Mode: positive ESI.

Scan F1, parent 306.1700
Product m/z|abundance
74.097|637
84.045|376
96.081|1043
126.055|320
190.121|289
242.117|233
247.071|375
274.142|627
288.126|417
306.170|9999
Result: Ion C17H24NO4+, likely [M+H]+ of C17H23NO4; structure open. Estimated probability 0.77. Retention 1.2 min.
Peak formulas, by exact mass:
- m/z 306.170 C17H24NO4+ (precursor)
- m/z 126.055 C6H8NO2+
- m/z 96.081 C6H10N+
- m/z 84.045 C4H6NO+
- m/z 74.097 C4H12N+
Ranked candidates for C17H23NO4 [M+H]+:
- COC(=O)C1=C(C)NC(C)=C(C(=O)OC)C1C1CC=CCC1 0.14
- COC(=O)C1=C(C)N=C(C)C(C(=O)OC)C1C1CC=CCC1 0.04
- not listed 0.82

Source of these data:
Source given for the study: environmental samples
Mass spectrometer: Q Exactive
Setting: shipboard incubation experiment
Material: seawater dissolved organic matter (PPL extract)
Method: LC-MS/MS positive mode, Q Exactive
Dataset: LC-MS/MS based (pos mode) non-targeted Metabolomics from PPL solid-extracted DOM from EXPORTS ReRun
Keywords: dom, EXPORTS, Marine Metabolomics
Accession: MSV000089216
